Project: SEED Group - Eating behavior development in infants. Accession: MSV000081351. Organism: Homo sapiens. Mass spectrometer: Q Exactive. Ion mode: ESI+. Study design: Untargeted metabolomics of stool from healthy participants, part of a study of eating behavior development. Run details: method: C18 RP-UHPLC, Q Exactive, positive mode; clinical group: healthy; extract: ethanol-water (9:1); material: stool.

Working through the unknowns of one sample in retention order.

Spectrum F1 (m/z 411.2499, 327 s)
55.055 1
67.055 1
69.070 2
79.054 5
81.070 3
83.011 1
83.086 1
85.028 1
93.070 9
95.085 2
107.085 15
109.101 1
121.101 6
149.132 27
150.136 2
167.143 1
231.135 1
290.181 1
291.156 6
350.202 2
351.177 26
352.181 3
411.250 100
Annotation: Ion formula probably C24H36NaO4+.
Peaks:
  411.250 C24H36NaO4+ (precursor)
  291.156 C15H24NaO4+
  231.135 C13H20NaO2+
  149.132 C11H17+
  121.101 C9H13+
  107.085 C8H11+
  95.085 C7H11+
  93.070 C7H9+
  83.086 C6H11+
  83.011 C2H4NaO2+
  81.070 C6H9+
  79.054 C6H7+
  69.070 C5H9+
  67.055 C5H7+

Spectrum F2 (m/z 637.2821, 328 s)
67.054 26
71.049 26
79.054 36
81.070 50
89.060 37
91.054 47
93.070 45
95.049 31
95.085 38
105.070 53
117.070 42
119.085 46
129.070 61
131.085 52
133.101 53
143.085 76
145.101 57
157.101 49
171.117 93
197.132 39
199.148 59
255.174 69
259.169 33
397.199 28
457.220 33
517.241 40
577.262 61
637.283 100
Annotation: Ion formula probably C30H46NaO13+.
Peaks:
  637.283 C30H46NaO13+ (precursor)
  577.262 C28H42NaO11+ (C2H4O2 lost)
  457.220 C24H34NaO7+
  397.199 C22H30NaO5+
  259.169 C17H23O2+
  255.174 C18H23O+
  199.148 C15H19+
  197.132 C15H17+
  171.117 C13H15+
  157.101 C12H13+
  145.101 C11H13+
  143.085 C11H11+
  131.085 C10H11+
  129.070 C10H9+
  119.085 C9H11+
  117.070 C9H9+
  105.070 C8H9+
  95.085 C7H11+
  95.049 C6H7O+
  93.070 C7H9+
  91.054 C7H7+
  89.060 C4H9O2+
  81.070 C6H9+
  79.054 C6H7+
  71.049 C4H7O+
  67.054 C5H7+

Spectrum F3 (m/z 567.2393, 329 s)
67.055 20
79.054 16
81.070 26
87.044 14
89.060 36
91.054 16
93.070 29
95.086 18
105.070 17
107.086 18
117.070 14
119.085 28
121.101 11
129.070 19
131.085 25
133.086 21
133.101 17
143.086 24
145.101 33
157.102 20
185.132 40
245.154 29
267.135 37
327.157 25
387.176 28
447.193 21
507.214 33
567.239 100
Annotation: Ion formula probably C26H40NaO12+.
Peaks:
  567.239 C26H40NaO12+ (precursor)
  387.176 C20H28NaO6+
  327.157 C18H24NaO4+
  267.135 C16H20NaO2+
  245.154 C16H21O2+
  185.132 C14H17+
  157.102 C12H13+
  145.101 C11H13+
  143.086 C11H11+
  131.085 C10H11+
  129.070 C10H9+
  121.101 C9H13+
  119.085 C9H11+
  117.070 C9H9+
  107.086 C8H11+
  105.070 C8H9+
  95.086 C7H11+
  93.070 C7H9+
  91.054 C7H7+
  89.060 C4H9O2+
  87.044 C4H7O2+
  81.070 C6H9+
  79.054 C6H7+
  67.055 C5H7+

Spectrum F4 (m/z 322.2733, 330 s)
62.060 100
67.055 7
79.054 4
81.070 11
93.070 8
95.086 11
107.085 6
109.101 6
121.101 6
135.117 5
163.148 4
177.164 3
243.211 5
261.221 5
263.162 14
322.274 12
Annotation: A weak lead: NAE 18:3, C20H35NO2, [M+H]+.
Peaks:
  322.274 C20H36NO2+ (precursor)
  261.221 C18H29O+ (C2H7NO lost)
  243.211 C18H27+ (C2H9NO2 lost)
  135.117 C10H15+
  121.101 C9H13+
  109.101 C8H13+
  107.085 C8H11+
  95.086 C7H11+
  93.070 C7H9+
  81.070 C6H9+
  79.054 C6H7+
  67.055 C5H7+
  62.060 C2H8NO+

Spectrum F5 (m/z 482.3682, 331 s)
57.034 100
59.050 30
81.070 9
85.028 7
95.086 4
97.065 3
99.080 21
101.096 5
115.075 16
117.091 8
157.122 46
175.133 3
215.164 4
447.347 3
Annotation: C24H52NO8+; most likely C24H48O8 as [M+NH4]+. No structure assigned.
Candidates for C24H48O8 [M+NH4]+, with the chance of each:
  C=CCOCC(C)OCC(C)OCC(C)OCC(C)OCC(C)OCC(C)OCC(C)O (in silico), p=0.10
  1,5,9,13,17,21,25,29-octaoxacyclodotriacontane, C1COCCCOCCCOCCCOCCCOCCCOCCCOCCCOC1, p=0.08
  none of these, p=0.82
Peaks:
  157.122 C9H17O2+
  117.091 C6H13O2+
  115.075 C6H11O2+
  101.096 C6H13O+
  99.080 C6H11O+
  85.028 C4H5O2+
  81.070 C6H9+
  59.050 C3H7O+
  57.034 C3H5O+

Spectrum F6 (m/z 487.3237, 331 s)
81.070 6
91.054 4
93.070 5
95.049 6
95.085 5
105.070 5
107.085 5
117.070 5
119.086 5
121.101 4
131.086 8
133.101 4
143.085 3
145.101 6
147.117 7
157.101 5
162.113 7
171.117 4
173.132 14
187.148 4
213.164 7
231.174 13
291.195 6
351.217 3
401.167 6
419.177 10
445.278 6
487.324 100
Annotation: C24H48NaO8+; most likely C24H48O8 as [M+Na]+. No structure assigned. This ion alone may not settle the call.
Peaks:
  487.324 C24H48NaO8+ (precursor)
  445.278 C21H42NaO8+ (C3H6 lost)
  231.174 C16H23O+
  213.164 C16H21+
  187.148 C14H19+
  173.132 C13H17+
  171.117 C13H15+
  157.101 C12H13+
  147.117 C11H15+
  145.101 C11H13+
  143.085 C11H11+
  131.086 C10H11+
  121.101 C9H13+
  119.086 C9H11+
  117.070 C9H9+
  107.085 C8H11+
  105.070 C8H9+
  95.085 C7H11+
  95.049 C6H7O+
  93.070 C7H9+
  91.054 C7H7+
  81.070 C6H9+

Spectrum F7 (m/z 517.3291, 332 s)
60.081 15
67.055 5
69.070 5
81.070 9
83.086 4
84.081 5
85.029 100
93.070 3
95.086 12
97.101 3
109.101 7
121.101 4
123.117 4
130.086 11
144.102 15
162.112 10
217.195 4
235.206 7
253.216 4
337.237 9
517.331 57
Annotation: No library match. Tentative formulas, best first: C26H49N2O6S+ 0.30. Low-mass fragments fit 162.112 C7H16NO3+, 144.102 C7H14NO2+, 130.086 C6H12NO2+, 109.101 C8H13+, 95.086 C7H11+, 85.029 C4H5O2+, 81.070 C6H9+, 67.055 C5H7+, 60.081 C3H10N+.

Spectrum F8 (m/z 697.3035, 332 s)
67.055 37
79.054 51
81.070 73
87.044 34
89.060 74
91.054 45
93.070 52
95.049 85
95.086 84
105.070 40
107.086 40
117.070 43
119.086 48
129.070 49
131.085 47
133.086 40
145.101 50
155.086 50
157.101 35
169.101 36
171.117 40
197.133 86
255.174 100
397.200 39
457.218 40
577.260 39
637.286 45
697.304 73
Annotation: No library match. Tentative formulas, best first: C34H49O15+ 0.28; C32H50NaO15+ 0.10. Low-mass fragments fit 171.117 C13H15+, 169.101 C13H13+, 157.101 C12H13+, 155.086 C12H11+, 145.101 C11H13+, 131.085 C10H11+, 129.070 C10H9+, 119.086 C9H11+, 117.070 C9H9+, 107.086 C8H11+, 105.070 C8H9+, 95.086 C7H11+, 95.049 C6H7O+, 93.070 C7H9+, 91.054 C7H7+, 89.060 C4H9O2+, 87.044 C4H7O2+, 81.070 C6H9+, 79.054 C6H7+, 67.055 C5H7+.

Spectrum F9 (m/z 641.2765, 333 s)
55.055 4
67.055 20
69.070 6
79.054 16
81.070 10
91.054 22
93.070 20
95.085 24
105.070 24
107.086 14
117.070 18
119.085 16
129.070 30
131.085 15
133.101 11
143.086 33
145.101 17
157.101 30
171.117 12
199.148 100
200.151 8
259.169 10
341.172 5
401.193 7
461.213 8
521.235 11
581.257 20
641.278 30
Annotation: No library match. Tentative formulas, best first: C26H45N2O16+ 0.37. Mass differences fit C2H4O2 to 581.257. Low-mass fragments fit 171.117 C13H15+, 157.101 C12H13+, 145.101 C11H13+, 143.086 C11H11+, 131.085 C10H11+, 129.070 C10H9+, 119.085 C9H11+, 117.070 C9H9+, 107.086 C8H11+, 105.070 C8H9+, 95.085 C7H11+, 93.070 C7H9+, 91.054 C7H7+, 81.070 C6H9+, 79.054 C6H7+, 69.070 C5H9+, 67.055 C5H7+.

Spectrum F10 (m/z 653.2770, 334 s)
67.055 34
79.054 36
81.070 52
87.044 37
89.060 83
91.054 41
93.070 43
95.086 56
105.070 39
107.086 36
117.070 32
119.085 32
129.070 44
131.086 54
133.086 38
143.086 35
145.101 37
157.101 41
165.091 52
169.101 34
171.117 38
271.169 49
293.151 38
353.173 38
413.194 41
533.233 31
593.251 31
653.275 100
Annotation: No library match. Tentative formulas, best first: C27H45N2O16+ 0.25; C25H50O17P+ 0.20; C30H46NaO14+ 0.10. Low-mass fragments fit 171.117 C13H15+, 169.101 C13H13+, 157.101 C12H13+, 145.101 C11H13+, 143.086 C11H11+, 131.086 C10H11+, 129.070 C10H9+, 119.085 C9H11+, 117.070 C9H9+, 107.086 C8H11+, 105.070 C8H9+, 95.086 C7H11+, 93.070 C7H9+, 91.054 C7H7+, 89.060 C4H9O2+, 87.044 C4H7O2+, 81.070 C6H9+, 79.054 C6H7+, 67.055 C5H7+.

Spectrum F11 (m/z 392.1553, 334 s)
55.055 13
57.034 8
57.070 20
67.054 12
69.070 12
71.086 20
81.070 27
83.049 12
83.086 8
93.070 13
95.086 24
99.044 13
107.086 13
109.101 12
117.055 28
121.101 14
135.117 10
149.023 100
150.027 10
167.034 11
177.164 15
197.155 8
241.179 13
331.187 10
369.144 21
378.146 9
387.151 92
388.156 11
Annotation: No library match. No formula scored well. Low-mass fragments fit 135.117 C10H15+, 121.101 C9H13+, 117.055 C5H9O3+, 109.101 C8H13+, 107.086 C8H11+, 99.044 C5H7O2+, 95.086 C7H11+, 93.070 C7H9+, 83.086 C6H11+, 83.049 C5H7O+, 81.070 C6H9+, 71.086 C5H11+, 69.070 C5H9+, 67.054 C5H7+, 57.070 C4H9+, 57.034 C3H5O+, 55.055 C4H7+.

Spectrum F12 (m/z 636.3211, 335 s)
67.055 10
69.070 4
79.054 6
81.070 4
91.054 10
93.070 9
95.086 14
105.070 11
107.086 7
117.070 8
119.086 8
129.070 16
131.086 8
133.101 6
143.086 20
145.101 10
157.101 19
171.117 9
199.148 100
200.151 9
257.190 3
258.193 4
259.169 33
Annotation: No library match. Tentative formulas, best first: C29H50NO14+ 0.66. If right, neutral C29H46O14, [M+NH4]+. If C29H50NO14+: peaks explained: 259.169 C17H23O2+, 199.148 C15H19+, 171.117 C13H15+, 157.101 C12H13+, 145.101 C11H13+, 143.086 C11H11+, 131.086 C10H11+, 129.070 C10H9+, 119.086 C9H11+, 117.070 C9H9+, 107.086 C8H11+, 105.070 C8H9+, 95.086 C7H11+, 93.070 C7H9+, 91.054 C7H7+, 79.054 C6H7+, 67.055 C5H7+.

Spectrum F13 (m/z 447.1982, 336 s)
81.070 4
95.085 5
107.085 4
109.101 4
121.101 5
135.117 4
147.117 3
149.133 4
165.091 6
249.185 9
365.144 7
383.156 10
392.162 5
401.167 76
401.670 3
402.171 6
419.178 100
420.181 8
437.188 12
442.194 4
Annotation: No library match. No formula scored well. Low-mass fragments fit 121.101 C9H13+, 95.085 C7H11+.

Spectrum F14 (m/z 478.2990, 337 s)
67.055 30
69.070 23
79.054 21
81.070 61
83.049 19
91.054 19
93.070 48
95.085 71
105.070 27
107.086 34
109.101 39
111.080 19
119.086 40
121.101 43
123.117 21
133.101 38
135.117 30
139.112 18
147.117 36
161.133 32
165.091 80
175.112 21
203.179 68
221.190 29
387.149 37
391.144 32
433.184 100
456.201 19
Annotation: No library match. No formula scored well. Low-mass fragments fit 161.133 C12H17+, 147.117 C11H15+, 139.112 C9H15O+, 135.117 C10H15+, 123.117 C9H15+, 121.101 C9H13+, 119.086 C9H11+, 111.080 C7H11O+, 109.101 C8H13+, 107.086 C8H11+, 105.070 C8H9+, 95.085 C7H11+, 93.070 C7H9+, 91.054 C7H7+, 83.049 C5H7O+, 81.070 C6H9+, 79.054 C6H7+, 69.070 C5H9+, 67.055 C5H7+.

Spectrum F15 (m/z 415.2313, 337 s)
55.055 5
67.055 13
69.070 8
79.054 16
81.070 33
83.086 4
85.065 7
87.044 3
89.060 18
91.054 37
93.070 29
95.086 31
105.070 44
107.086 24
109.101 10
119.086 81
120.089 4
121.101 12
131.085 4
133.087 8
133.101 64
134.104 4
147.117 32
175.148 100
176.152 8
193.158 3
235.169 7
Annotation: C21H35O8+; most likely C21H34O8 as [M+H]+. No structure assigned.
Candidates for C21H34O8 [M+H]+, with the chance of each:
  CC(=O)OC(C)C=CC1=C(C)CC(OC2OC(CO)C(O)C(O)C2O)CC1(C)C (in silico), p=0.11
  none of these, p=0.89
Peaks:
  235.169 C15H23O2+
  175.148 C13H19+
  147.117 C11H15+
  121.101 C9H13+
  119.086 C9H11+
  109.101 C8H13+
  107.086 C8H11+
  105.070 C8H9+
  95.086 C7H11+
  93.070 C7H9+
  91.054 C7H7+
  89.060 C4H9O2+
  85.065 C5H9O+
  81.070 C6H9+
  79.054 C6H7+
  69.070 C5H9+
  67.055 C5H7+
  55.055 C4H7+

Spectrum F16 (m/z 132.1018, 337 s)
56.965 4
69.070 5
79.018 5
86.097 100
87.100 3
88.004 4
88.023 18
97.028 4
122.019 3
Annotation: Tentatively Leucine, CC(C)CC(N)C(=O)O or a related isomer (C6H13NO2, [M+H]+).
Candidates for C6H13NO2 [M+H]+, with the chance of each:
  Leucine, CC(C)CC(N)C(=O)O, p=0.50
  Isoleucine, CCC(C)C(N)C(=O)O, p=0.08
  Norleucine, CCCCC(N)C(=O)O, p=0.03
  none of these, p=0.39
Peaks:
  86.097 C5H12N+ (CH2O2 lost)
  69.070 C5H9+ (CH5NO2 lost)

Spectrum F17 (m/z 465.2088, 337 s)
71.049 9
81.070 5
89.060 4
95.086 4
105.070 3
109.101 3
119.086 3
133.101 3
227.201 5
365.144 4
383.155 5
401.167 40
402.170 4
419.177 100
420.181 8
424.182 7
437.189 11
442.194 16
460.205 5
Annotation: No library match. Tentative formulas, best first: C19H33N2O11+ 0.08. Low-mass fragments fit 81.070 C6H9+, 71.049 C4H7O+.

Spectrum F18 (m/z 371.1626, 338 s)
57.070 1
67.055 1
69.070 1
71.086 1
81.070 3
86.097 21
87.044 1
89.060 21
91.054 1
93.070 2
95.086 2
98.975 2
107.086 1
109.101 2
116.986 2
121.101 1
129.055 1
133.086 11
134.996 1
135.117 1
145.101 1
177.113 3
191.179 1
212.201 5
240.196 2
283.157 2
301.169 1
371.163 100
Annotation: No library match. Tentative formulas, best first: C17H27N2O5S+ 0.13. Low-mass fragments fit 145.101 C11H13+, 135.117 C10H15+, 129.055 C6H9O3+, 109.101 C8H13+, 107.086 C8H11+, 95.086 C7H11+, 93.070 C7H9+, 91.054 C7H7+, 89.060 C4H9O2+, 87.044 C4H7O2+, 86.097 C5H12N+, 81.070 C6H9+, 69.070 C5H9+, 67.055 C5H7+.

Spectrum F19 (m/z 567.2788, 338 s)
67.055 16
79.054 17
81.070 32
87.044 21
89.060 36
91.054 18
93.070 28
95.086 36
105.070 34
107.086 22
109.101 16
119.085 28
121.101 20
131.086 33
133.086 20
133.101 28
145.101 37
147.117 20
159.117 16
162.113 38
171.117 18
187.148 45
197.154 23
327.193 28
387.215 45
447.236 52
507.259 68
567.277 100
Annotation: C27H44NaO11+; most likely C27H44O11 as [M+Na]+. No structure assigned. This ion alone may not settle the call.
Peaks:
  567.277 C27H44NaO11+ (precursor)
  507.259 C27H39O9+ (H5NaO2 lost)
  387.215 C21H32NaO5+
  327.193 C19H28NaO3+
  197.154 C12H21O2+
  187.148 C14H19+
  171.117 C13H15+
  159.117 C12H15+
  147.117 C11H15+
  145.101 C11H13+
  131.086 C10H11+
  121.101 C9H13+
  119.085 C9H11+
  109.101 C8H13+
  107.086 C8H11+
  105.070 C8H9+
  95.086 C7H11+
  93.070 C7H9+
  91.054 C7H7+
  89.060 C4H9O2+
  87.044 C4H7O2+
  81.070 C6H9+
  79.054 C6H7+
  67.055 C5H7+
